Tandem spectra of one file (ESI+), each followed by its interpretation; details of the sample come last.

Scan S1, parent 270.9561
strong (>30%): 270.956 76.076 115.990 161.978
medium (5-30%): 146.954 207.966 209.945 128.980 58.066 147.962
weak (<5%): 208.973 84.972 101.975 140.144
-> No formula scored well. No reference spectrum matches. Retention 1.7 min.

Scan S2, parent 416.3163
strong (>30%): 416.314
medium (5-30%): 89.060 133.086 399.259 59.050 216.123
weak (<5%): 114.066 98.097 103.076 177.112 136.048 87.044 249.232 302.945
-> Fragments with one fitting formula: 133.086 C6H13O3+, 114.066 C4H8N3O+, 103.076 C5H11O2+, 98.097 C6H12N+, 89.060 C4H9O2+, 87.044 C4H7O2+. No formula scored well. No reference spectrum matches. Retention 1.7 min.

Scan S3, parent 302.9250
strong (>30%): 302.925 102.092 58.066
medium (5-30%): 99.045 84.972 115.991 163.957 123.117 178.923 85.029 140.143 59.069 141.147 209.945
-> Fragments with one fitting formula: 102.092 C5H12NO+, 99.045 C5H7O2+, 85.029 C4H5O2+. No formula scored well. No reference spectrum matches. Retention 1.7 min.

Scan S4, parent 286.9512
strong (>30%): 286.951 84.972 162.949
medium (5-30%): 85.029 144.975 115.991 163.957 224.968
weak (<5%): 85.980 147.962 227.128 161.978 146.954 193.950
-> Likely inorganic or metal-containing ion. Retention 1.8 min.

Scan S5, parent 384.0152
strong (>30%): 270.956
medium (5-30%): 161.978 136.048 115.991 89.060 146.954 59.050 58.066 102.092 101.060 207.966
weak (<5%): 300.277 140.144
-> Fragments with one fitting formula: 102.092 C5H12NO+, 101.060 C5H9O2+, 89.060 C4H9O2+. Ranked ion formulas (unconfirmed): C12H15ClNO9S+ (score 0.08, explains 63%). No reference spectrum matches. Retention 1.8 min.

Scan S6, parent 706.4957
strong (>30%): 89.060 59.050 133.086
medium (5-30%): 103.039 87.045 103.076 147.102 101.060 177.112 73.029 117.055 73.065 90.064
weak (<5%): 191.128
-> Tentative composition C33H72NO14+. Retention 1.8 min.
Peak formulas, by exact mass: 59.050 C3H7O+ | 73.029 C3H5O2+ | 73.065 C4H9O+ | 87.045 C4H7O2+ | 89.060 C4H9O2+ | 101.060 C5H9O2+ | 103.039 C4H7O3+ | 103.076 C5H11O2+ | 117.055 C5H9O3+ | 133.086 C6H13O3+ | 147.102 C7H15O3+ | 177.112 C8H17O4+ | 191.128 C9H19O4+
Possible structures for C33H68O14 [M+NH4]+ (probability): CCCCCCOCCOCCOCCOCCOCCOCCOCCOCCOCCOCCOCCOCCOCCOC (in silico) 12% | something else 88%

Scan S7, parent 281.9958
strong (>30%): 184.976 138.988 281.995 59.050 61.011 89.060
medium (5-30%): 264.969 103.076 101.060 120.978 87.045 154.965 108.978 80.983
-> No formula scored well. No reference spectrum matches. Retention 1.8 min.

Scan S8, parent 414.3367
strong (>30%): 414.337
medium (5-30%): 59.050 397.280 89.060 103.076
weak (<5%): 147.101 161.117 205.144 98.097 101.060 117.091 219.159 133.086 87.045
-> Tentative composition C27H44NO2+. Retention 1.9 min.
Peak formulas, by exact mass: 59.050 C3H7O+ | 87.045 C4H7O2+ | 98.097 C6H12N+ | 101.060 C5H9O2+ | 103.076 C5H11O2+ | 117.091 C6H13O2+ | 414.337 precursor
Possible structures for C27H43NO2 [M+H]+ (probability): Ebeiedinone, CC1CCC2C(C)C3CCC4C(CC5C4CC(=O)C4CC(O)CCC45C)C3CN2C1 6% | Ziebeimine, CC1CCC2C(C)C3=C(CN2C1)C1CC2C(CC(O)C4CC(O)CCC42C)C1CC3 4% | something else 90%

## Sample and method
Organism: Homo sapiens
Instrument: Q-Exactive MS
Study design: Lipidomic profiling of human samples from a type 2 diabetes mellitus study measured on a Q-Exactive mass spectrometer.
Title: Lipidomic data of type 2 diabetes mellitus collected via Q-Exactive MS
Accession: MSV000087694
